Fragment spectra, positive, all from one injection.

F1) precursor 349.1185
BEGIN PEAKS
158.1160[151]
165.0379[50]
178.0500[46] (C9H8NO3+)
192.0656[285] (C10H10NO3+)
202.1077[90]
208.0592[50]
212.0734[146]
216.1229[64]
232.0939[81]
236.0549[43]
240.0650[999] (C14H10NO3+)
241.0731[176] (C14H11NO3+•)
258.0740[64]
349.1174[960] (C20H17N2O4+ (precursor))
END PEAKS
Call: Best ion formula, uncertain: C20H17N2O4+. (p = 0.65). It comes off at 3.2 min.
Possible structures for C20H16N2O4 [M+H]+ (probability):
- 0.41 bis(4-aminophenyl) benzene-1,4-dicarboxylate, Nc1ccc(OC(=O)c2ccc(C(=O)Oc3ccc(N)cc3)cc2)cc1
- 0.59 something else

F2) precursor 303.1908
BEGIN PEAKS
98.1002[87]
120.0839[137]
130.0859[43] (C6H12NO2+)
132.0835[38]
144.1021[999] (C7H14NO2+)
145.1054[140]
159.0924[153] (C10H11N2+)
184.0722[83]
225.0949[47]
241.0991[61]
249.1597[39]
257.0916[135]
285.1174[102]
301.1997[196]
END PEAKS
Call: Likely formula C14H26N2O5 ([M+H]+, ion C14H27N2O5+). A better scan would help confirm this. (p = 0.74). It comes off at 2.7 min.

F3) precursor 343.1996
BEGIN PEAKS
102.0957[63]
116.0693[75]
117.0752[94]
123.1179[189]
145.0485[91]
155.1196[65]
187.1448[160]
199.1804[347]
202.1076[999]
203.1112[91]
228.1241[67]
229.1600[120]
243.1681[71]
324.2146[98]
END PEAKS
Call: By mass alone: 123.1179 C9H15+. Formula: undetermined. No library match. It comes off at 2.8 min.

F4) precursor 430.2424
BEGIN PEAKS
99.0462[35]
115.0413[77]
123.1179[122] (C9H15+)
159.0666[276] (C7H11O4+)
173.1315[45]
176.0920[37]
201.1265[42]
216.1237[999] (C10H18NO4+)
217.1277[89]
242.1377[59]
268.0971[161]
302.0980[41]
385.1355[33]
430.2475[53] (C21H36NO8+ (precursor))
END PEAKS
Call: Tentatively COC(=O)CCC(=O)OCCN1C(C)(C)CC(OC(=O)CCC(=O)OC)CC1(C)C (C21H35NO8, [M+H]+). A better scan would help confirm this. (p = 0.62). It comes off at 3.2 min.
Possible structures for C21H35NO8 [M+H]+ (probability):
- 0.62 COC(=O)CCC(=O)OCCN1C(C)(C)CC(OC(=O)CCC(=O)OC)CC1(C)C
- 0.38 something else

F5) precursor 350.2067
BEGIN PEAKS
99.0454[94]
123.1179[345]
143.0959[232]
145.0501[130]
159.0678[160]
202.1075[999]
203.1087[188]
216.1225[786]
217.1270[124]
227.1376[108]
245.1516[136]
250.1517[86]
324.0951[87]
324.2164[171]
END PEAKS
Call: By mass alone: 123.1179 C9H15+, 99.0454 C5H7O2+. Tentative formulas, best first: C18H28N3O4+ (score 0.26, explains 60%). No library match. It comes off at 3.0 min.

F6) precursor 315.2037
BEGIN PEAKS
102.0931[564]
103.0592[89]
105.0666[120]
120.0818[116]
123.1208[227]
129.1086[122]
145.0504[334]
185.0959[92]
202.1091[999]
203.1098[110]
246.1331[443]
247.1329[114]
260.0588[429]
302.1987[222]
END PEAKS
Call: By mass alone: 120.0818 C8H10N+. Formula: undetermined. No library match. It comes off at 2.7 min.

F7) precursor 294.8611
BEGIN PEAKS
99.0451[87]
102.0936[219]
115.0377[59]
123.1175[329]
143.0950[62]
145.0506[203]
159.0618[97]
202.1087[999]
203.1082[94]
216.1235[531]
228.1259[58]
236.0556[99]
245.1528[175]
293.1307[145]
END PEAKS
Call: Formula: undetermined. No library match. It comes off at 3.3 min.

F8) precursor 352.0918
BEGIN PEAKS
177.0659[98] (C9H9N2O2+)
187.0523[88]
202.1090[78]
205.0595[158]
237.0664[60] (C14H9N2O2+)
255.0732[104]
268.1094[77] (C15H14N3O2+)
278.0900[64]
296.1024[157] (C16H14N3O3+)
306.0876[294] (C17H12N3O3+)
324.0970[999] (C17H14N3O4+)
325.0993[163]
334.0819[330] (C18H12N3O4+)
335.0812[102]
END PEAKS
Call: Likely formula C18H13N3O5 ([M+H]+, ion C18H14N3O5+). (p = 0.88). It comes off at 3.0 min.

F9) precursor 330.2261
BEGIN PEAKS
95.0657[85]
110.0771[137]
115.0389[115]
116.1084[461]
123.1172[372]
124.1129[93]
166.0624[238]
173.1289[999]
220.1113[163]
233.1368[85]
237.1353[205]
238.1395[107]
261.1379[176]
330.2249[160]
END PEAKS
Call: Best ion formula, uncertain: C17H32NO5+. A better scan would help confirm this. Much of the strong signal is not assigned to this ion. It comes off at 2.8 min.

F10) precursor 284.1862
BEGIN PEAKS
102.0935[41]
123.1183[157] (C9H15+)
145.0510[244] (C6H9O4+)
202.1076[999] (C9H16NO4+)
203.1116[138]
204.1125[33]
228.1237[69] (C11H18NO4+)
243.1459[31]
284.1829[80]
END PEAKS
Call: Best ion formula, uncertain: C15H26NO4+. A better scan would help confirm this. (p = 0.80). It comes off at 2.9 min.

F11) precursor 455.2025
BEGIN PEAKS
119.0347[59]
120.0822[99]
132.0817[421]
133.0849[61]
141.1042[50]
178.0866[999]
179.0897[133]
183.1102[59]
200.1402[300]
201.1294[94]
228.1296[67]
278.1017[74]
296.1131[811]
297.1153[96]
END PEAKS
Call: By mass alone: 132.0817 C9H10N+, 120.0822 C8H10N+. Formula: undetermined. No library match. It comes off at 3.1 min.

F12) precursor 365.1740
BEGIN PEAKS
109.1085[149]
116.0172[504] (C4H6NOS+)
133.1020[453] (C10H13+)
144.0124[635] (C5H6NO2S+)
151.1104[235]
162.0226[999] (C5H8NO3S+)
169.1232[166] (C10H17O2+)
185.1010[128] (C10H17OS+)
204.0642[109]
227.1135[97]
244.1315[146]
245.1228[107] (C12H21O3S+)
272.1335[94] (C13H22NO3S+)
276.1497[93]
END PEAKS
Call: Best ion formula, uncertain: C15H29N2O6S+. (p = 0.75). It comes off at 2.8 min.

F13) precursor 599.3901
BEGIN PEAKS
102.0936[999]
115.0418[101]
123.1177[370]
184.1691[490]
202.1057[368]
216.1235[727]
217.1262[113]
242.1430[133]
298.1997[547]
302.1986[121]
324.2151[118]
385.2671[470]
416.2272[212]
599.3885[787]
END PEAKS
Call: By mass alone: 123.1177 C9H15+. Formula: undetermined. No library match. It comes off at 2.9 min.

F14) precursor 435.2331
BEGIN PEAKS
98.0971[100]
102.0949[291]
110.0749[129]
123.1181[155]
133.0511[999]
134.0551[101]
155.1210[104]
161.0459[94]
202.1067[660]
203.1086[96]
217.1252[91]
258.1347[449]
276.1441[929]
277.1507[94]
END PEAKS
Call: By mass alone: 123.1181 C9H15+, 98.0971 C6H12N+. Formula: undetermined. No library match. It comes off at 3.1 min.

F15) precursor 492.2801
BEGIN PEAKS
116.0685[96]
136.0730[101] (C3H10N3O3+)
173.1300[999] (C8H17N2O2+)
174.1352[110]
179.0504[128] (C13H7O+)
185.1010[88]
201.1254[275] (C9H17N2O3+)
228.0952[459]
234.1078[379] (C8H16N3O5+)
263.1405[143] (C14H19N2O3+)
275.1105[145] (C10H17N3O6+•)
324.1641[88]
341.2023[185]
473.2766[99]
END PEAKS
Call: Best ion formula, uncertain: C24H38N5O6+. This spectrum alone may not be enough to confirm it. (p = 0.54). It comes off at 3.3 min.

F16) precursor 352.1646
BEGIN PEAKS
120.0780[115] (C3H10N3O2+)
130.0669[293]
132.0815[88] (C9H10N+)
136.0768[115] (C8H10NO+)
142.0658[102] (C10H8N+)
145.0455[114]
159.0920[999] (C10H11N2+)
160.0948[97]
170.0627[473]
202.1063[233]
234.1070[112]
243.1445[95]
258.0325[88]
289.1032[93]
END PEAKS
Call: [M+H]+ of C20H21N3O3; a weak lead is Trp-Phe, NC(Cc1c[nH]c2ccccc12)C(=O)NC(Cc1ccccc1)C(=O)O or something close to it. Likely class: Carboxylic acids and derivatives. (p = 0.65). It comes off at 3.3 min.
Possible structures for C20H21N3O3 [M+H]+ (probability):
- 0.21 Trp-Phe, NC(Cc1c[nH]c2ccccc12)C(=O)NC(Cc1ccccc1)C(=O)O
- 0.03 H-phe-trp-oh, NC(Cc1ccccc1)C(=O)NC(Cc1c[nH]c2ccccc12)C(=O)O
- 0.76 something else

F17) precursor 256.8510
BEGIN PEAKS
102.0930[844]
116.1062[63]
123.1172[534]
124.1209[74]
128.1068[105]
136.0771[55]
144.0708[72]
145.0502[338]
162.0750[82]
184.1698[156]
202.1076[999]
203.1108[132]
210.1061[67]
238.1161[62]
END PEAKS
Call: Formula: undetermined. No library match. It comes off at 3.0 min.

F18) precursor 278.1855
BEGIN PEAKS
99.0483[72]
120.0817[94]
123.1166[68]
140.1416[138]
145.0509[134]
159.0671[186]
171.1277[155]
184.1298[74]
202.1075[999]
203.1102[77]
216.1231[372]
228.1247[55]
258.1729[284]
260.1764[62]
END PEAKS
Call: By mass alone: 123.1166 C9H15+, 120.0817 C8H10N+. Formula: undetermined. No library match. It comes off at 3.0 min.

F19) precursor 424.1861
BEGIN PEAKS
126.0568[36]
129.1045[32]
144.0659[36] (C6H10NO3+)
177.1360[38]
178.0509[452] (C9H8NO3+)
179.0552[32]
181.1051[33]
189.0886[30] (C7H13N2O4+)
204.0893[40]
205.0958[136]
220.0962[606] (C12H14NO3+)
221.0987[73]
262.1193[35] (C13H16N3O3+)
424.1859[999] (C23H26N3O5+ (precursor))
END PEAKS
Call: Likely formula C23H25N3O5 ([M+H]+, ion C23H26N3O5+). (p = 0.78). It comes off at 2.9 min.

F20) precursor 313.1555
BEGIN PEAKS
97.0236[37]
102.0926[57] (C5H12NO+)
103.0541[139] (C8H7+)
110.0712[66]
120.0818[999] (C8H10N+)
121.0840[139]
130.0850[82]
156.0798[43]
165.0511[44]
168.0825[39]
195.1031[44] (C11H15O3+)
196.0757[46] (C13H10NO+)
202.1004[47]
235.1774[39]
END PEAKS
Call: [M+H]+ of C18H20N2O3; a weak lead is Phe-Phe, NC(Cc1ccccc1)C(=O)NC(Cc1ccccc1)C(=O)O or something close to it. Likely class: Carboxylic acids and derivatives. (p = 0.57). It comes off at 3.1 min.
Possible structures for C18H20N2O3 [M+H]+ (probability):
- 0.57 Phe-Phe, NC(Cc1ccccc1)C(=O)NC(Cc1ccccc1)C(=O)O
- 0.43 something else

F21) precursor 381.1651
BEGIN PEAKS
137.0265[37]
178.0495[75] (C9H8NO3+)
204.0660[184] (C11H10NO3+)
222.0766[999] (C11H12NO4+)
223.0804[85]
232.0616[58] (C12H10NO4+)
239.0567[102] (C11H11O6+)
240.0646[37]
347.1025[40]
END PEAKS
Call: Likely formula C18H24N2O7 ([M+H]+, ion C18H25N2O7+). Likely class: Carboxylic acids and derivatives. (p = 0.80). It comes off at 3.2 min.

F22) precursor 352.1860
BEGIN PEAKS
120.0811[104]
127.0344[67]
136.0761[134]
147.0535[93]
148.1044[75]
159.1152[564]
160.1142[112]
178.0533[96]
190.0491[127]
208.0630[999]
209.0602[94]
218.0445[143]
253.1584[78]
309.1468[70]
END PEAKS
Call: By mass alone: 120.0811 C8H10N+. Formula: undetermined. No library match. It comes off at 2.7 min.

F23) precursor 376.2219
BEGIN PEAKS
98.0645[133]
99.0432[92]
120.0825[216]
137.0975[137] (C9H13O+)
167.0920[71]
170.0600[110] (C11H8NO+)
183.1504[99] (C10H19N2O+)
185.0993[88]
205.1002[108]
211.1425[74]
237.1487[73] (C14H21O3+)
263.1393[999] (C14H19N2O3+)
264.1420[171]
279.1693[80]
END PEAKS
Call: Likely formula C20H29N3O4 ([M+H]+, ion C20H30N3O4+). (p = 0.75). It comes off at 3.3 min.
Possible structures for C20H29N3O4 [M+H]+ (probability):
- 0.38 Ile-Pro-Phe, CCC(C)C(N)C(=O)N1CCCC1C(=O)NC(Cc1ccccc1)C(=O)O
- 0.19 Leu-Pro-Phe, CC(C)CC(N)C(=O)N1CCCC1C(=O)NC(Cc1ccccc1)C(=O)O
- 0.43 something else

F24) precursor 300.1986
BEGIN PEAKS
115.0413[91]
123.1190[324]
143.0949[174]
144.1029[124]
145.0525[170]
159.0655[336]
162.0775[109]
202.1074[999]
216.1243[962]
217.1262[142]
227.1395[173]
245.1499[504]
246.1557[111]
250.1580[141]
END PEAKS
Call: By mass alone: 144.1029 C7H14NO2+. Formula: undetermined. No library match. It comes off at 2.8 min.

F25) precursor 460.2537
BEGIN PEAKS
99.0468[38]
101.0236[54] (C4H5O3+)
110.0735[37]
123.1192[110]
144.0679[40]
145.0525[81]
159.0657[44] (C7H11O4+)
173.1291[46]
189.0762[296] (C8H13O5+)
216.1230[150] (C10H18NO4+)
246.1345[999] (C11H20NO5+)
247.1360[142]
272.1471[97]
460.2542[112] (C22H38NO9+ (precursor))
END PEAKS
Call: Likely formula C22H37NO9 ([M+H]+, ion C22H38NO9+). A better scan would help confirm this. (p = 0.80). It comes off at 3.0 min.
Possible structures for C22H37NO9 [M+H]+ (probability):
- 0.15 COC(=O)CCC(=O)OC1CC(C)(C)N(CCOC(=O)CCC(=O)OCCO)C(C)(C)C1 (in silico)
- 0.85 something else

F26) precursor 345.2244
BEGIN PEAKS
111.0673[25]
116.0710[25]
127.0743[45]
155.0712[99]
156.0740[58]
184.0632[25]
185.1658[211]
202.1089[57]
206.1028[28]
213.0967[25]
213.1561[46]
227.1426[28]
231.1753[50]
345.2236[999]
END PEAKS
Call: By mass alone: 116.0710 C5H10NO2+. Formula: undetermined. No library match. It comes off at 3.0 min.

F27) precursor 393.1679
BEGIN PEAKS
110.0727[88]
116.0712[102] (C5H10NO2+)
120.0125[77] (C3H6NO2S+)
130.0501[999] (C5H8NO3+)
138.0245[169] (C6H6N2S+•)
149.0254[78]
154.0536[288] (C4H12NO3S+)
159.0880[170]
171.0813[106] (C12H11O+)
186.0214[87]
199.0737[109]
200.0604[138] (C5H14NO5S+)
217.0812[469] (C8H13N2O5+)
220.0981[287]
END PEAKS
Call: Likely formula C16H28N2O7S ([M+H]+, ion C16H29N2O7S+). A better scan would help confirm this. (p = 0.81). It comes off at 2.8 min.

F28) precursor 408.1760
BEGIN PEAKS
136.0771[54] (C8H10NO+)
166.0532[39]
178.0508[454] (C9H8NO3+)
192.0666[135] (C10H10NO3+)
234.1134[999] (C13H16NO3+)
235.1155[122]
236.1171[35]
END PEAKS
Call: Likely formula C19H25N3O7 ([M+H]+, ion C19H26N3O7+). Likely class: Carboxylic acids and derivatives. (p = 0.83). It comes off at 3.2 min.
Possible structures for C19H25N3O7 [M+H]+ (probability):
- 0.12 CC(C)CC(C(=O)NC(CCC(N)=O)C(=O)O)N1Cc2c(O)cc(O)cc2C1=O (in silico)
- 0.03 CCC(C)C(C(=O)NC(CCC(N)=O)C(=O)O)N1Cc2c(O)cc(O)cc2C1=O (in silico)
- 0.85 something else

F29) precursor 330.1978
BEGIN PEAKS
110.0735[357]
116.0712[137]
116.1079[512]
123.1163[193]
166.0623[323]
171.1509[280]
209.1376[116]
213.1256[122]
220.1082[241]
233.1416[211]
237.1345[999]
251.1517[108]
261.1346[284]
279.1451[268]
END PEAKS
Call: By mass alone: 171.1509 C9H19N2O+, 116.1079 C6H14NO+, 116.0712 C5H10NO2+. Formula: undetermined. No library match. It comes off at 2.7 min.

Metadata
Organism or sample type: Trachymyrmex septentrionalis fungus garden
Instrument: maXis
Method: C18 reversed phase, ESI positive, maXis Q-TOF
Extract: dichloromethane:methanol 2:1
Material: fungus garden
Study: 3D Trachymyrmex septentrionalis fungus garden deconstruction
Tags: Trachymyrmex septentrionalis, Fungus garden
